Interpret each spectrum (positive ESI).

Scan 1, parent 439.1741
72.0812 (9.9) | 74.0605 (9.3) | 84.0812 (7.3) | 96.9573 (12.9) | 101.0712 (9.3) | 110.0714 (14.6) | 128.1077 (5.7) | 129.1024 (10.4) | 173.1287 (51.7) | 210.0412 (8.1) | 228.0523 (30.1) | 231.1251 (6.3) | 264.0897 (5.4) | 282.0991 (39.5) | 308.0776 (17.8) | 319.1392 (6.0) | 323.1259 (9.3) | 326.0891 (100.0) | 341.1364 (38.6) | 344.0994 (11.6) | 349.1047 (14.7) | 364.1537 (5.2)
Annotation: Small ions: 173.1287 C8H17N2O2+, 129.1024 C6H13N2O+, 128.1077 C7H14NO+, 110.0714 C5H8N3+, 101.0712 C4H9N2O+, 84.0812 C5H10N+, 74.0605 C3H8NO+, 72.0812 C4H10N+. RT 0.4 min.

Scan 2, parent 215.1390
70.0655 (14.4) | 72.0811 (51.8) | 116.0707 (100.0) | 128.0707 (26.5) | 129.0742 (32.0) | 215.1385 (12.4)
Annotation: Likely Valylproline, CC(C)C(N)C(=O)N1CCCC1C(=O)O or a close isomer (C10H18N2O3, [M+H]+). Likely class: Carboxylic acids and derivatives. RT 0.6 min.
Assigned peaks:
  215.1385 C10H19N2O3+ (precursor)
  128.0707 C6H10NO2+
  116.0707 C5H10NO2+
  72.0811 C4H10N+
  70.0655 C4H8N+
Candidates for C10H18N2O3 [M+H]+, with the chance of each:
  Valylproline, CC(C)C(N)C(=O)N1CCCC1C(=O)O, p=74%
  other, p=26%

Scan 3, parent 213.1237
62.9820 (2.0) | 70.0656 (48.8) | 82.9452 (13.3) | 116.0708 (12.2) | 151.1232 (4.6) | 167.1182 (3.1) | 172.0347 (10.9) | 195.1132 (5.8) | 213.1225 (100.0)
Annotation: Likely formula C10H16N2O3 ([M+H]+, ion C10H17N2O3+). Likely class: Carboxylic acids and derivatives. RT 0.3 min.
Assigned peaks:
  195.1132 C10H15N2O2+
  167.1182 C9H15N2O+
  151.1232 C9H15N2+
  116.0708 C5H10NO2+
  70.0656 C4H8N+
Candidates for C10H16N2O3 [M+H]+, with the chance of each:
  Pro-Pro, O=C(O)C1CCCN1C(=O)C1CCCN1, p=13%
  other, p=87%

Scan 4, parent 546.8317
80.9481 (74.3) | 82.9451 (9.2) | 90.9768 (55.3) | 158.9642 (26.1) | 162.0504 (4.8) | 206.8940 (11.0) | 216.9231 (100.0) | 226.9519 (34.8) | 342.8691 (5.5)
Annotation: Reads as inorganic or metal-containing ion. RT 0.3 min.

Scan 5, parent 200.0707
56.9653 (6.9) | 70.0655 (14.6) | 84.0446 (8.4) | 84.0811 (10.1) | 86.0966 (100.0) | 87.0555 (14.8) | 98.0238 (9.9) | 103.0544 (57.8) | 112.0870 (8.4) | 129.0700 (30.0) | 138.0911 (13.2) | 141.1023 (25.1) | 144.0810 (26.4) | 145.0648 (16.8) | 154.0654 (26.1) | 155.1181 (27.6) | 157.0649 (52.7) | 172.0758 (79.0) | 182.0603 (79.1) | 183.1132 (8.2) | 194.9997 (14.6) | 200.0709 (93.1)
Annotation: Composition C12H10NO2+; not identified further. RT 1.0 min.
Assigned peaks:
  200.0709 C12H10NO2+ (precursor)
  182.0603 C12H8NO+
  172.0758 C11H10NO+
  157.0649 C11H9O+
  154.0654 C11H8N+
  145.0648 C10H9O+
  144.0810 C10H10N+
  129.0700 C10H9+
  103.0544 C8H7+
  98.0238 C4H4NO2+
  84.0446 C4H6NO+
Candidates, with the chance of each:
  1-(2-phenylethenyl)pyrrole-2,5-dione, O=C1C=CC(=O)N1C=Cc1ccccc1 as [M+H]+, p=39%
  1-(2-hydroxy-2-phenylethyl)pyrrole-2,5-dione, O=C1C=CC(=O)N1CC(O)c1ccccc1 as [M+H-H2O]+, p=14%
  1-(7-bicyclo[4.2.0]octa-1,3,5-trienyl)pyrrole-2,5-dione, O=C1C=CC(=O)N1C1Cc2ccccc21 as [M+H]+, p=5%
  other, p=42%

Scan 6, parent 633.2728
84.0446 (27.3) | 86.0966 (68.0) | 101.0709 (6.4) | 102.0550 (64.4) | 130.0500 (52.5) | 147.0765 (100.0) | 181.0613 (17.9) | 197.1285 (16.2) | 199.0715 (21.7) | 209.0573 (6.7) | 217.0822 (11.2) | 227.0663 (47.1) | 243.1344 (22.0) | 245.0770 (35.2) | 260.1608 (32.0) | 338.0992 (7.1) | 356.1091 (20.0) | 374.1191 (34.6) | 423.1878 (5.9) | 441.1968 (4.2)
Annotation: Small ions: 147.0765 C5H11N2O3+, 130.0500 C5H8NO3+, 102.0550 C4H8NO2+, 101.0709 C4H9N2O+, 86.0966 C5H12N+, 84.0446 C4H6NO+. Formula candidates: C25H41N6O13+ (100% of fragment height). RT 0.9 min.

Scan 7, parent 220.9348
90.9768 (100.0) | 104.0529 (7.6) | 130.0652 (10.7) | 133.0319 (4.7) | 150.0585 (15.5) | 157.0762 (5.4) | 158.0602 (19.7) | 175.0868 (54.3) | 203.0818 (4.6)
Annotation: No annotation. RT 0.4 min.

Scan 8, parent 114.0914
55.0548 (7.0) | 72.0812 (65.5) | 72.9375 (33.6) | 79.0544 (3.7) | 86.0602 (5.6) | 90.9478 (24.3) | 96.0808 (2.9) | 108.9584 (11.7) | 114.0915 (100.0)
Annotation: Likely formula C6H11NO ([M+H]+, ion C6H12NO+). RT 0.9 min.
Assigned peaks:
  114.0915 C6H12NO+ (precursor)
  96.0808 C6H10N+
  86.0602 C4H8NO+
  79.0544 C6H7+
  72.0812 C4H10N+
  55.0548 C4H7+
Candidates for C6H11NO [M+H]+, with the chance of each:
  Caprolactam, OC1=NCCCCC1, p=17%
  3-iminohexan-2-one, CCCC(=N)C(C)=O, p=6%
  other, p=77%

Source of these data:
Organism listed for the study: Bacteria
Acquired on: Q Exactive
Preparation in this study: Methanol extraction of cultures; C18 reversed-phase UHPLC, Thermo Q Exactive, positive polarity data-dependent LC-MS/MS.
Strain: JB182
Title: Cheese culture extracts 20190516
